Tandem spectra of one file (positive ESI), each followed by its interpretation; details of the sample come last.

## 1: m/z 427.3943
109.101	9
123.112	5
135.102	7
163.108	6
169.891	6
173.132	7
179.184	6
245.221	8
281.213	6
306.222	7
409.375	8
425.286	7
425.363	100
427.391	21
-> Ion formula C30H51O+; adduct and structure open. A better scan would help confirm this. Much of the strong signal is not assigned to this ion. Eluted at 9.1 min.

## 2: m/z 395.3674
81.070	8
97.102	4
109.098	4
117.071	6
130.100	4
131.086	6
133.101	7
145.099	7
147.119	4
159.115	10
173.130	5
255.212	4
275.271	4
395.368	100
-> Ion formula C29H47+; adduct and structure open. A better scan would help confirm this. Eluted at 9.1 min.

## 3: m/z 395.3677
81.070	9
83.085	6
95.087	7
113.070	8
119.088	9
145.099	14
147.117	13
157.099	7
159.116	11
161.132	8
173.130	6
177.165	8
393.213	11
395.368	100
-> Tentative composition C29H47+. Eluted at 9.1 min.

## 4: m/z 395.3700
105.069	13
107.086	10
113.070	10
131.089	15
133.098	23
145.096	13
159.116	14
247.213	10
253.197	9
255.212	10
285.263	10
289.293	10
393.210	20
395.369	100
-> Fragments with one fitting formula: 113.070 C5H9N2O+, 105.069 C8H9+. Eluted at 9.1 min.

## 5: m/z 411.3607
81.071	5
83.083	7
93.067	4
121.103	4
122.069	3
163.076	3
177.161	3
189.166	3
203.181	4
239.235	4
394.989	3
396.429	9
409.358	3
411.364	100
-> Tentative composition C29H47O+. A better scan would help confirm this. Eluted at 9.2 min.

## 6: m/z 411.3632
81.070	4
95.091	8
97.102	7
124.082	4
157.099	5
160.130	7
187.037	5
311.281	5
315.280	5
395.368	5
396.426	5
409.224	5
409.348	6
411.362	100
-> Tentative composition C29H47O+. A better scan would help confirm this. Eluted at 9.2 min.

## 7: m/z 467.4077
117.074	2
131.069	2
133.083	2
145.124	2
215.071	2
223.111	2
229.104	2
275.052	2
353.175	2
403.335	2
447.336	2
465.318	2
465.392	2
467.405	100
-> Tentative composition C27H56NaO4+. This ion alone may not settle the call. Eluted at 9.2 min.

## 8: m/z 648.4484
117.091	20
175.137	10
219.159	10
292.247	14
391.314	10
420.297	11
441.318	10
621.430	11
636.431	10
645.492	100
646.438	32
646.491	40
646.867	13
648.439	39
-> Fragments with one fitting formula: 117.091 C6H13O2+. Eluted at 9.3 min.

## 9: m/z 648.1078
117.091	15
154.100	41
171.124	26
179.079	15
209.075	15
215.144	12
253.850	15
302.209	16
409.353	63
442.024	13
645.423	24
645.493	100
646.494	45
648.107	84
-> Fragments with one fitting formula: 171.124 C7H15N4O+, 117.091 C6H13O2+. Eluted at 9.4 min.

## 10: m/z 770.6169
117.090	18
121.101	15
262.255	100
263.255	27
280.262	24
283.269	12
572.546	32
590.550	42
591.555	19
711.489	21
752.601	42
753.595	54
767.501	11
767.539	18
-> Ion formula C44H84NO9+; adduct and structure open. A better scan would help confirm this. Eluted at 9.4 min.

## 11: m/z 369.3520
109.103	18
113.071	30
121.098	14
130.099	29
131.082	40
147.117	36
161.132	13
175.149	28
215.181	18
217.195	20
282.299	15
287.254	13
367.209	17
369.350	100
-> Tentative composition C27H45+. Eluted at 9.5 min.

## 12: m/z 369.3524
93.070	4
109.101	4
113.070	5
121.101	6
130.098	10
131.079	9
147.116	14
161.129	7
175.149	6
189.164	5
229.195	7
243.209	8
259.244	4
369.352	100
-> Ion formula C27H45+; adduct and structure open. Eluted at 9.5 min.

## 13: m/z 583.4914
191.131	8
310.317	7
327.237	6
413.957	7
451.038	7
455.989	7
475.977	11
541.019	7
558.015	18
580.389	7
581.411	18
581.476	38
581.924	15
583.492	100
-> Ion formula C33H68NaO6+; adduct and structure open. This ion alone may not settle the call. Eluted at 9.6 min.

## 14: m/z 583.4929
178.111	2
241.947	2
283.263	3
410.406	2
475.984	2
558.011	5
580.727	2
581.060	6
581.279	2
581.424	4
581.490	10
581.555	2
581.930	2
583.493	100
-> Tentative composition C33H68NaO6+. This ion alone may not settle the call. Eluted at 9.6 min.

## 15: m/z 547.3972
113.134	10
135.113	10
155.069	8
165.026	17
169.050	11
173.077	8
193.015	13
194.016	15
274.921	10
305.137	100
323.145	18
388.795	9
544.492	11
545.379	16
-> Ion formula C33H55O6+; adduct and structure open. A better scan would help confirm this. Eluted at 9.6 min.

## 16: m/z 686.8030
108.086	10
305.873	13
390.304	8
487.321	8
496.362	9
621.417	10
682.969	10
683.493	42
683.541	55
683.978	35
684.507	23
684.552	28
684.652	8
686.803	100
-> Unknown. Eluted at 9.8 min.

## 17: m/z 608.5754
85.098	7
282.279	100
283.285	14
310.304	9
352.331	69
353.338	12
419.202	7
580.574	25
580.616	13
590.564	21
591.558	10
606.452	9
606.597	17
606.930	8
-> Losses from the precursor: H2O to 590.564. Eluted at 9.8 min.

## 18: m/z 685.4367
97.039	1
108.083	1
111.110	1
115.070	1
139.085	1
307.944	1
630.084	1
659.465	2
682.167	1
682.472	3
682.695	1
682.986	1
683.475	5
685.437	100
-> Ion formula C42H63NaO4P+; adduct and structure open. This ion alone may not settle the call. Eluted at 10.0 min.

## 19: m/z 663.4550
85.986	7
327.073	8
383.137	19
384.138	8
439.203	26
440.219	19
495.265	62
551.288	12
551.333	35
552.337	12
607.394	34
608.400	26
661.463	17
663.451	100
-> Likely formula C42H63O4P ([M+H]+, ion C42H64O4P+). Eluted at 10.0 min.

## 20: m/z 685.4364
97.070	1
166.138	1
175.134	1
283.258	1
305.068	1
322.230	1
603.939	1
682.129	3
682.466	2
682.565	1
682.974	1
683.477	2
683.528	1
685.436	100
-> Ion formula C42H63NaO4P+; adduct and structure open. This ion alone may not settle the call. Eluted at 10.0 min.

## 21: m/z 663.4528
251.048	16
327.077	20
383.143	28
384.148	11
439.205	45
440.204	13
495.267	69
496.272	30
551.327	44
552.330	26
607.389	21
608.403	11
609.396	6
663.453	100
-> [M+H]+ of C42H63O4P, probably Tris(2,4-di-tert-butylphenyl)phosphate, CC(C)(C)c1ccc(OP(=O)(Oc2ccc(C(C)(C)C)cc2C(C)(C)C)Oc2ccc(C(C)(C)C)cc2C(C)(C)C)c(C(C)(C)C)c1. Likely class: Organic phosphoric acids and derivatives. Estimated probability 0.81. Eluted at 10.0 min.
Structure candidates for C42H63O4P [M+H]+, most likely first: 0.81 Tris(2,4-di-tert-butylphenyl)phosphate, CC(C)(C)c1ccc(OP(=O)(Oc2ccc(C(C)(C)C)cc2C(C)(C)C)Oc2ccc(C(C)(C)C)cc2C(C)(C)C)c(C(C)(C)C)c1; 0.19 something else
Peak formulas, by exact mass: 327.077: C18H16O4P+; 495.267: C30H40O4P+; 551.327: C34H48O4P+; 607.389: C38H56O4P+; 663.453: C42H64O4P+ precursor

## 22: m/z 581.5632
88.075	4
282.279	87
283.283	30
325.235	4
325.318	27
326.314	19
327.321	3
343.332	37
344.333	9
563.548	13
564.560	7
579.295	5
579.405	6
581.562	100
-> Tentative composition C36H73N2O3+. A better scan would help confirm this. Estimated probability 0.79. Eluted at 10.1 min.
Peak formulas, by exact mass: 88.075: C4H10NO+; 282.279: C18H36NO+; 343.332: C20H43N2O2+; 563.548: C36H71N2O2+; 581.562: C36H73N2O3+ precursor

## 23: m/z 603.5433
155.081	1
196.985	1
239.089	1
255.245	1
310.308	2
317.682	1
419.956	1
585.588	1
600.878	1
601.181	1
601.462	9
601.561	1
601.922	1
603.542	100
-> Tentative composition C36H72N2NaO3+. This ion alone may not settle the call. Eluted at 10.1 min.

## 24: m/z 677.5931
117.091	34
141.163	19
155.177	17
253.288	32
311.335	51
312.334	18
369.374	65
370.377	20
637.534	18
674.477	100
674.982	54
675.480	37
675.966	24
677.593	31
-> Fragments with one fitting formula: 117.091 C6H13O2+. Eluted at 10.1 min.

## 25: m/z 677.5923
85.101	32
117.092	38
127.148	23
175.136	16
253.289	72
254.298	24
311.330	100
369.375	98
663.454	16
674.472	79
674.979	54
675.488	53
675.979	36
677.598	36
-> Fragments with one fitting formula: 127.148 C9H19+, 117.092 C6H13O2+, 85.101 C6H13+. Eluted at 10.1 min.

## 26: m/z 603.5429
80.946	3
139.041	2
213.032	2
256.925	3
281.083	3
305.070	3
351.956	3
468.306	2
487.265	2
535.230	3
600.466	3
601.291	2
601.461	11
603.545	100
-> Tentative composition C36H72N2NaO3+. This ion alone may not settle the call. Eluted at 10.1 min.

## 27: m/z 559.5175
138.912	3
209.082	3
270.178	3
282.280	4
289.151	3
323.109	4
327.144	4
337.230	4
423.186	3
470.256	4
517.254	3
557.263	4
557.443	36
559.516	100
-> Tentative composition C34H68N2NaO2+. This ion alone may not settle the call. Eluted at 10.3 min.

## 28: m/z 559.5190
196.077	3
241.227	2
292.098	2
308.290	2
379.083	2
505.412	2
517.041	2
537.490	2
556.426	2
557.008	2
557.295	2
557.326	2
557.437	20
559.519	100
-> Tentative composition C34H68N2NaO2+. This ion alone may not settle the call. Eluted at 10.3 min.

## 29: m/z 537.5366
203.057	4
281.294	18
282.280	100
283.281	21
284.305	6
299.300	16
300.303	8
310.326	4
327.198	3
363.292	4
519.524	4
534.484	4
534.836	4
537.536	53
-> Tentative composition C34H69N2O2+. A better scan would help confirm this. Estimated probability 0.90. Eluted at 10.4 min.
Structure candidates for C34H68N2O2 [M+H]+, most likely first: 0.31 N-[2-(hexadecanoylamino)ethyl]hexadecanamide, CCCCCCCCCCCCCCCC(=O)NCCNC(=O)CCCCCCCCCCCCCCC; 0.06 2-hexyl-N-[2-(2-hexyldecanoylamino)ethyl]decanamide, CCCCCCCCC(CCCCCC)C(=O)NCCNC(=O)C(CCCCCC)CCCCCCCC; 0.63 something else
Peak formulas, by exact mass: 281.294: C18H37N2+; 282.280: C18H36NO+; 537.536: C34H69N2O2+ precursor
